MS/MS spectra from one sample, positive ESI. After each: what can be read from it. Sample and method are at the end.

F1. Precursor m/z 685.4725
{196.133, 40.01} "C11H18NO2+"
{200.164, 8.64} "C11H22NO2+"
{210.148, 100.00} "C12H20NO2+"
{214.143, 22.17} "C11H20NO3+"
{228.159, 59.38} "C12H22NO3+"
{328.211, 12.04} "C17H30NO5+"
{441.295, 17.58} "C23H41N2O6+"
{541.348, 27.39} "C28H49N2O8+"
{555.363, 14.18} "C29H51N2O8+"
{668.448, 8.06} "C35H62N3O9+ (NH3 lost)"
Annotation: C35H65N4O9+; most likely C35H61N3O9 as [M+NH4]+. No structure assigned. Class: Peptidomimetics. (p = 0.98). Retention time: 6.9 min.
Structure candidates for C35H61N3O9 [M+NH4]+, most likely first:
- Enniatin A1, CCC(C)C1C(=O)OC(C(C)C)C(=O)N(C)C(C(C)CC)C(=O)OC(C(C)C)C(=O)N(C)C(C(C)C)C(=O)OC(C(C)C)C(=O)N1C (0.10)
- CCC(C)C1C(=O)OC(C(C)C)C(=O)N(C)C(CC(C)C)C(=O)OC(C(C)C)C(=O)N(C)C(C(C)C)C(=O)OC(C(C)C)C(=O)N1C (0.03)
- not listed (0.87)

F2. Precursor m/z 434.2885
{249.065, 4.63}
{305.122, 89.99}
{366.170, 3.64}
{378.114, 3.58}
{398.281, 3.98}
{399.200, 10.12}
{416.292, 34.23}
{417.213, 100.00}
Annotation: Ion formula probably C25H40NO5+. A better scan would help confirm this. Some main peaks are unassigned, so the spectrum may be mixed. Retention time: 6.9 min.

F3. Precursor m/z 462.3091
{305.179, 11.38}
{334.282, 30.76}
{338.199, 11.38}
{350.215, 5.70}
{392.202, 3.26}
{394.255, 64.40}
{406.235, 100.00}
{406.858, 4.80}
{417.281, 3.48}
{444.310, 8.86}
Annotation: Composition C29H40N3O2+; not identified further. A better scan would help confirm this. Some main peaks are unassigned, so the spectrum may be mixed. Retention time: 6.9 min.

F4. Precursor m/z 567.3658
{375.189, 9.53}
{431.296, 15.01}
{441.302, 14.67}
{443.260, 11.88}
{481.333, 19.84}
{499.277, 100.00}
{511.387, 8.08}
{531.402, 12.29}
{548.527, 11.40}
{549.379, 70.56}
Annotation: Composition C35H51O6+; not identified further. A better scan would help confirm this. Some main peaks are unassigned, so the spectrum may be mixed. Retention time: 6.9 min.

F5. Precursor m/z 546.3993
{121.064, 30.62} "C8H9O+"
{133.086, 100.00}
{147.080, 12.74} "C10H11O+"
{165.091, 44.90} "C10H13O2+"
{177.112, 23.77}
{209.117, 20.92} "C12H17O3+"
{247.205, 48.36} "C17H27O+"
{291.231, 81.74} "C19H31O2+"
{335.258, 6.45}
{403.232, 16.96} "C20H35O8+"
Annotation: [M+NH4]+ of C29H52O8; a weak lead is CCCCCCCCCc1ccc(OCCOCCOCCOCCOCCOCCOCCO)cc1 or something close to it. (p = 0.51). Retention time: 6.8 min.
Structure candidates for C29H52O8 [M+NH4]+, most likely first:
- CCCCCCCCCc1ccc(OCCOCCOCCOCCOCCOCCOCCO)cc1 (0.21)
- CCCCCCC(C)(C)c1ccc(OCCOCCOCCOCCOCCOCCOCCO)cc1 (0.17)
- not listed (0.62)

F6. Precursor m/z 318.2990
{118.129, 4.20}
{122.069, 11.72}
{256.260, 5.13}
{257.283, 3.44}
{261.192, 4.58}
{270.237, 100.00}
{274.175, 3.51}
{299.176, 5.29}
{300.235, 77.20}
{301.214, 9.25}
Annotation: Ion formula probably C18H40NO3+. Some main peaks are unassigned, so the spectrum may be mixed. Retention time: 6.9 min.

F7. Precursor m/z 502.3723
{121.064, 47.53} "C8H9O+"
{133.086, 100.00}
{147.080, 13.64} "C10H11O+"
{165.091, 64.11} "C10H13O2+"
{177.112, 25.59}
{209.117, 29.69} "C12H17O3+"
{247.205, 45.92} "C17H27O+"
{271.153, 8.34} "C14H23O5+"
{291.231, 78.52}
{359.205, 43.51} "C18H31O7+"
Annotation: [M+NH4]+ of C27H48O7; a weak lead is CCCCCCCCCc1ccc(OCCOCCOCCOCCOCCOCCO)cc1 or something close to it. Class: Benzene and substituted derivatives. (p = 0.52). Retention time: 6.9 min.
Structure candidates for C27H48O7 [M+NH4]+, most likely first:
- CCCCCCCCCc1ccc(OCCOCCOCCOCCOCCOCCO)cc1 (0.37)
- CCCCCCC(C)(C)c1ccc(OCCOCCOCCOCCOCCOCCO)cc1 (0.29)
- CCC(C)CCC(CC)c1ccc(OCCOCCOCCOCCOCCOCCO)cc1 (0.04)
- not listed (0.30)

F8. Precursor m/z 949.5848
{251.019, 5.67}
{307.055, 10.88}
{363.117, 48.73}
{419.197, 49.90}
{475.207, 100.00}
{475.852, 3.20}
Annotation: Ion formula probably C56H87O8P2+. A better scan would help confirm this. Retention time: 7.0 min.

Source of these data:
Source given for the study: soil microbial community
Mass spectrometer: LTQ Orbitrap Velos Pro
Run details: time: 30 min after wet-up; treatment: rewetting with water to 19% gravimetric water; method: LC-MS/MS positive mode, reversed-phase lipidomics; material: arid grassland soil
Title: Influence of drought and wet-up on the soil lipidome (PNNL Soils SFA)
